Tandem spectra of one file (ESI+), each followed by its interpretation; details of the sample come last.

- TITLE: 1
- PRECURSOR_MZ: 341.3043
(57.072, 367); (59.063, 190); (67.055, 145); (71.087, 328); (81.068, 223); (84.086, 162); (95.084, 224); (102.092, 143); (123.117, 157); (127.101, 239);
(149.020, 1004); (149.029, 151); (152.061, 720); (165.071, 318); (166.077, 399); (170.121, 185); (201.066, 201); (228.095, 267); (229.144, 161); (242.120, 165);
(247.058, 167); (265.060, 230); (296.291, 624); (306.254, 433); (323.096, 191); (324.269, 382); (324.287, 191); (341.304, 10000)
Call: Ion formula probably C21H41O3+. This ion alone may not settle the call. RT = 223 s

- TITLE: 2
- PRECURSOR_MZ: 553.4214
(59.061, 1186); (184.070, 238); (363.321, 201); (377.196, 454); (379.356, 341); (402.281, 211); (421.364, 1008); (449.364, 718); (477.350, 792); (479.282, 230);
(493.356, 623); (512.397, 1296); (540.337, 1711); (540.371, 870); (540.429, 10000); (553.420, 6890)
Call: Composition C31H57N2O6+; not identified further. This ion alone may not settle the call. RT = 234 s

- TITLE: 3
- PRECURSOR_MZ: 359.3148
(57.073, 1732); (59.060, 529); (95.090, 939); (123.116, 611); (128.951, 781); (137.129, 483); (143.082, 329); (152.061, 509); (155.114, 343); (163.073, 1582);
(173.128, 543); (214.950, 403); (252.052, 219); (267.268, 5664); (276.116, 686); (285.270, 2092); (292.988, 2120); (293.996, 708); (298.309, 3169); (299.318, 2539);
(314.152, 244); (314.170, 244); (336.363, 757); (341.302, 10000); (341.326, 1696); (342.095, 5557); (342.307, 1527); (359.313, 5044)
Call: Probably MG 18:0, C21H42O4, as [M+H]+. RT = 225 s

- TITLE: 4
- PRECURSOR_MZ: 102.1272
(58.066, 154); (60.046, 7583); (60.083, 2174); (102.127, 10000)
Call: Ion formula probably C6H16N+. RT = 225 s

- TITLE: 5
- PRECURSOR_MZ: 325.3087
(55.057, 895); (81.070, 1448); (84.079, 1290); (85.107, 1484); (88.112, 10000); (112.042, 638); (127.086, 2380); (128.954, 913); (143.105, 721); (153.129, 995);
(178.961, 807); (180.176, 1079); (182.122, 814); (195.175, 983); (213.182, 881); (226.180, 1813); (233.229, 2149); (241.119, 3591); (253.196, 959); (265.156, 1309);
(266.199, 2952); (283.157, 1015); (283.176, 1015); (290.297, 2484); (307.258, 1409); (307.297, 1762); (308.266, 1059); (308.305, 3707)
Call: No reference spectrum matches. No formula scored well. Precursor loses H2O to 307.297. Fragments with one fitting formula: 88.112 C5H14N+, 84.079 C5H10N+, 81.070 C6H9+. RT = 245 s

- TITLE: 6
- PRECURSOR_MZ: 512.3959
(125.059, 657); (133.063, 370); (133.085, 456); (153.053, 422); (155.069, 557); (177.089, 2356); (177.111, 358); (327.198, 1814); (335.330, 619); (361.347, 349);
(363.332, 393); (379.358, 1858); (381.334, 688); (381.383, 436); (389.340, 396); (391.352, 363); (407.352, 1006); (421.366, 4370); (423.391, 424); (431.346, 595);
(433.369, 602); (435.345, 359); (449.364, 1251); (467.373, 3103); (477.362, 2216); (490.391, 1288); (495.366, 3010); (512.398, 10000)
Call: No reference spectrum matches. Ranked ion formulas (unconfirmed): C29H54NO6+ 0.73. If right, neutral C29H50O6, [M+NH4]+. Assuming C29H54NO6+: main product ions: 495.366 C29H51O6+, 467.373 C28H51O5+, 449.364 C28H49O4+, 435.345 C27H47O4+, 433.369 C28H49O3+, 421.366 C27H49O3+, 407.352 C26H47O3+, 389.340 C26H45O2+, 381.334 C24H45O3+, 379.358 C25H47O2+, 361.347 C25H45O+, 335.330 C23H43O+, 177.089 C11H13O2+, 155.069 C8H11O3+, 153.053 C8H9O3+, 125.059 C7H9O2+. Precursor loses NH3 to 495.366, CH3NO to 467.373. RT = 234 s

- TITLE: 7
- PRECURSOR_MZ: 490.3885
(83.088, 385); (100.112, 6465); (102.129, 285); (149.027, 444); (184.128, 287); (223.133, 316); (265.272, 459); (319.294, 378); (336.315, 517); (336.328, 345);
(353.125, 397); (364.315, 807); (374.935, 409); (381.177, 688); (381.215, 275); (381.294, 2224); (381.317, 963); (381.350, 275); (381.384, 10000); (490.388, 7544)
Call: Ion formula probably C30H52NO4+. This scan alone may not settle the call. RT = 233 s

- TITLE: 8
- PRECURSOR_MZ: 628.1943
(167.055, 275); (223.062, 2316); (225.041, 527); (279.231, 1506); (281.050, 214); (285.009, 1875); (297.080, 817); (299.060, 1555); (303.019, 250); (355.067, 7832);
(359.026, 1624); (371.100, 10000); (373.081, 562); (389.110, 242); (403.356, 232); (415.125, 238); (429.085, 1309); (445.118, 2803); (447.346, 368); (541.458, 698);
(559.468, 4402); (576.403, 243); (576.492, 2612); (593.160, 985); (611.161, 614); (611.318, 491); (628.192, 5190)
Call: Reads as siloxane background ion. This scan alone may not settle the call. (p = 0.93). RT = 240 s

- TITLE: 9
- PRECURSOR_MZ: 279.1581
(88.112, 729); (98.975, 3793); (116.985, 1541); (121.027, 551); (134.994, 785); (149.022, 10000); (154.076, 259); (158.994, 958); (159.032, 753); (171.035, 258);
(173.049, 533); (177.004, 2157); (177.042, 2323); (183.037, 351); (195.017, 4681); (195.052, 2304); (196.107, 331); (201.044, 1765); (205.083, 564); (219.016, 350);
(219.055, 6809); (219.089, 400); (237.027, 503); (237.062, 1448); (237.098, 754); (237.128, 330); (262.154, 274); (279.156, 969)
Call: C16H23O4+; most likely C16H22O4 as [M+H]+. No structure assigned. RT = 228 s

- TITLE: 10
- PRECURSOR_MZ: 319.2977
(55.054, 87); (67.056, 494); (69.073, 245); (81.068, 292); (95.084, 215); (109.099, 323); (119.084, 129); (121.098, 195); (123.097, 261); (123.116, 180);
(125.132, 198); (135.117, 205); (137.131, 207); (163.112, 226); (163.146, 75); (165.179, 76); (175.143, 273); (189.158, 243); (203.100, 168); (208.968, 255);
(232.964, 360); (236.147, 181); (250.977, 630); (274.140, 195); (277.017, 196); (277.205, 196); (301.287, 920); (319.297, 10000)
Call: Ion formula probably C22H39O+. RT = 235 s

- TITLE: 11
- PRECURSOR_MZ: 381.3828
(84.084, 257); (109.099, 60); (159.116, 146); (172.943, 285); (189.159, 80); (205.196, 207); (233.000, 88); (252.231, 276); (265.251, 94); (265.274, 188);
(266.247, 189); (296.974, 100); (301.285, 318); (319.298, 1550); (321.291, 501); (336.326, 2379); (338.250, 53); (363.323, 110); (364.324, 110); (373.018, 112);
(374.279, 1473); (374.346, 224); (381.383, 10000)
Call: Ion formula probably C24H49N2O+. RT = 233 s

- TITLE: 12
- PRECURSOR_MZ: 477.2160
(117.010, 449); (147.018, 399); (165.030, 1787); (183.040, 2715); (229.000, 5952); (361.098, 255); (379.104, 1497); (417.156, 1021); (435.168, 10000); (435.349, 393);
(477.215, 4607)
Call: Ion formula probably C22H39O7P2+. (p = 0.74). RT = 239 s.
Annotated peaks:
  477.215 precursor
  435.168 C19H33O7P2+ loss of C3H6
  417.156 C19H31O6P2+ loss of C3H8O
  379.104 C15H25O7P2+ loss of C7H14
  229.000 C5H11O6P2+
  165.030 C5H10O4P+

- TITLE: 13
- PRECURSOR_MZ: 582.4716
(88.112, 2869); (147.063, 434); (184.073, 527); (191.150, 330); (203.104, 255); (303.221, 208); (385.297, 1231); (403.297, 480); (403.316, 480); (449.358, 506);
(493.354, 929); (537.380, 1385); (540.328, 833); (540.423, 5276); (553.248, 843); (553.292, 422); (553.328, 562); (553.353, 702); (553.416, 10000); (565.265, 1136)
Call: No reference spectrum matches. No formula scored well. Precursor loses C3H6 to 540.423. Fragments with one fitting formula: 88.112 C5H14N+. RT = 235 s

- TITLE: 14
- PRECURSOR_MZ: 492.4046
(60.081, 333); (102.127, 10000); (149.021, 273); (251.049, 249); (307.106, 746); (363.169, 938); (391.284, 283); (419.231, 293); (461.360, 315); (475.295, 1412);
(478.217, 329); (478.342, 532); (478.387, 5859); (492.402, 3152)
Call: Ion formula probably C30H54NO4+. (p = 0.50). RT = 249 s.
Annotated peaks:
  492.402 precursor
  478.387 C29H52NO4+ loss of CH2
  102.127 C6H16N+

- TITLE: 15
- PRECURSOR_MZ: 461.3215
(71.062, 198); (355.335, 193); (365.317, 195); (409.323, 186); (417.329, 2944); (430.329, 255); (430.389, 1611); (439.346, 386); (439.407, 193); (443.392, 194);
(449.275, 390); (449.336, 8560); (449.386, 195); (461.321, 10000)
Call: Composition C26H46NaO5+; not identified further. This ion alone may not settle the call. RT = 244 s

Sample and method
Source: Mus musculus
Sample metadata: material: plasma; time: 10 months; treatment: maternal Western diet plus BPA
Project: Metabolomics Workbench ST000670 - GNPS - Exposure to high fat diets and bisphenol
